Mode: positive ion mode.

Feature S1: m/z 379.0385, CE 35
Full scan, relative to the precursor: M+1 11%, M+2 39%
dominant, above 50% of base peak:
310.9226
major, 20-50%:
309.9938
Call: Reads as inorganic or metal-containing ion. Observed at 3131 s.

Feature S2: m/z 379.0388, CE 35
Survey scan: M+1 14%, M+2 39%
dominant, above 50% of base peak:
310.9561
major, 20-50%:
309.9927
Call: Reads as inorganic or metal-containing ion. This scan alone may not settle the call. Observed at 3133 s.

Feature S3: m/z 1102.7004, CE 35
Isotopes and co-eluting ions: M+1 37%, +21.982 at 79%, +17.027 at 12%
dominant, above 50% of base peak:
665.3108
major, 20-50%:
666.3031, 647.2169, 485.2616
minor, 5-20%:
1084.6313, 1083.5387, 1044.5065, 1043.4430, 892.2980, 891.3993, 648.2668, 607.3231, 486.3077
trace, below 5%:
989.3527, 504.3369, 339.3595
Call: Tentatively Aureobasidin A, CCC(C)C1NC(=O)C2CCCN2C(=O)C(Cc2ccccc2)N(C)C(=O)C(Cc2ccccc2)NC(=O)C(C(C)C)N(C)C(=O)C(C(C)CC)OC(=O)C(C(C)(C)O)N(C)C(=O)C(CC(C)C)NC(=O)C(C(C)C)N(C)C1=O or a related isomer (C60H92N8O11, [M+H]+). What was isolated is the M+1 isotope of that ion. Observed at 3305 s.

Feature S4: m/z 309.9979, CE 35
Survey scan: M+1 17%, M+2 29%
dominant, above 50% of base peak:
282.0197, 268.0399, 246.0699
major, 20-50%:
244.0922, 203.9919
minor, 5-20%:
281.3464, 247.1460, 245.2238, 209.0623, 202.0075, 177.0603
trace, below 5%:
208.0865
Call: Reads as inorganic or metal-containing ion. This scan alone may not settle the call. Observed at 3311 s.

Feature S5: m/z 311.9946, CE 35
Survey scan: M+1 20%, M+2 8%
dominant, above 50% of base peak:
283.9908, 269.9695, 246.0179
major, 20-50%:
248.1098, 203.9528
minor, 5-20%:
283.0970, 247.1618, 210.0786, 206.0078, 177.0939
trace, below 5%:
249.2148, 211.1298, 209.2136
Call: Reads as inorganic or metal-containing ion. This scan alone may not settle the call. Observed at 3319 s.

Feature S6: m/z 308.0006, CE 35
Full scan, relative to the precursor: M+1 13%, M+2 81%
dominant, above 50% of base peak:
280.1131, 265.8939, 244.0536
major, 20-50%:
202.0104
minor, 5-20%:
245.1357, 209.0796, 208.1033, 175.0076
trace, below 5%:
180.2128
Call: Reads as inorganic or metal-containing ion. This scan alone may not settle the call. Observed at 3320 s.

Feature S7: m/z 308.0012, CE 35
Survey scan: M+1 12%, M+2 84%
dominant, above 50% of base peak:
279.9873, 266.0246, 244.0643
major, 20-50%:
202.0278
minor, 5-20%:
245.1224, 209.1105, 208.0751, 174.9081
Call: Reads as inorganic or metal-containing ion. This scan alone may not settle the call. Observed at 3343 s.

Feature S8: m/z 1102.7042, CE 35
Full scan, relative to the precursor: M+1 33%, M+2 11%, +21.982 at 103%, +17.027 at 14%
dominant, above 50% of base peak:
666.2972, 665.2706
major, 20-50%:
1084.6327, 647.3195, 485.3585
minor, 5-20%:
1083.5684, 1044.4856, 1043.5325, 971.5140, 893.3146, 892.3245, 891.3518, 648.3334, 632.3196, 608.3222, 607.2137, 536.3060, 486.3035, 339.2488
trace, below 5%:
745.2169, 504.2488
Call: Tentatively Aureobasidin A, CCC(C)C1NC(=O)C2CCCN2C(=O)C(Cc2ccccc2)N(C)C(=O)C(Cc2ccccc2)NC(=O)C(C(C)C)N(C)C(=O)C(C(C)CC)OC(=O)C(C(C)(C)O)N(C)C(=O)C(CC(C)C)NC(=O)C(C(C)C)N(C)C1=O or a related isomer (C60H92N8O11, [M+H]+). What was isolated is the M+1 isotope of that ion. Observed at 3348 s.

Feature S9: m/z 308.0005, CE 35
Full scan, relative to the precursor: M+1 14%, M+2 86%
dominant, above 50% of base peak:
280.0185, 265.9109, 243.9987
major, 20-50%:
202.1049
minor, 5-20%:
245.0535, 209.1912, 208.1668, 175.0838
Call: Reads as inorganic or metal-containing ion. This scan alone may not settle the call. Observed at 3366 s.

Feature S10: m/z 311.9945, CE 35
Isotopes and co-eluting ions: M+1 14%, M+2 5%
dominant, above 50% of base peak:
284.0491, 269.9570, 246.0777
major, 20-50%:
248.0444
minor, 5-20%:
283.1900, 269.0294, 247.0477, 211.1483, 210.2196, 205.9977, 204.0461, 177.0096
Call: Reads as inorganic or metal-containing ion. This scan alone may not settle the call. Observed at 3366 s.

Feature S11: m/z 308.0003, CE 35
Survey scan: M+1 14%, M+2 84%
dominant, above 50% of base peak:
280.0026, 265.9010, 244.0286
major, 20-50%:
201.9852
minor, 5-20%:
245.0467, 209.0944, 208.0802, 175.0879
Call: Reads as inorganic or metal-containing ion. This scan alone may not settle the call. Observed at 3406 s.

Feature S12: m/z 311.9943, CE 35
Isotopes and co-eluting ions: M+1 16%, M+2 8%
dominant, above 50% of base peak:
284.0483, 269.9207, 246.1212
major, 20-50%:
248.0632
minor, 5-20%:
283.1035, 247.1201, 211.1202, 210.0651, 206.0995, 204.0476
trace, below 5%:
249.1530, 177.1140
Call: Reads as inorganic or metal-containing ion. This scan alone may not settle the call. Observed at 3417 s.

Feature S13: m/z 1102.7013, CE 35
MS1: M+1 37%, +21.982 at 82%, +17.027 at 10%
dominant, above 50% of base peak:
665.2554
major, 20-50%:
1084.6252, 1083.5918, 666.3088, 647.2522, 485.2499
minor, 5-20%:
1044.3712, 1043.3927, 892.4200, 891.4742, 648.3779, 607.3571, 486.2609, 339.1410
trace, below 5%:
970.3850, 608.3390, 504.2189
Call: Likely Aureobasidin A, CCC(C)C1NC(=O)C2CCCN2C(=O)C(Cc2ccccc2)N(C)C(=O)C(Cc2ccccc2)NC(=O)C(C(C)C)N(C)C(=O)C(C(C)CC)OC(=O)C(C(C)(C)O)N(C)C(=O)C(CC(C)C)NC(=O)C(C(C)C)N(C)C1=O or a close isomer (C60H92N8O11, [M+H]+). What was isolated is the M+1 isotope of that ion. Observed at 3417 s.

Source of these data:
Organism listed for the study: Brassica oleracea var. capitata
Instrument: LTQ-FT (Thermo Fisher Scientific)
Sample metadata: tissue: leaf; organism: Brassica oleracea var. capitata; cultivar: Kanpachi
Data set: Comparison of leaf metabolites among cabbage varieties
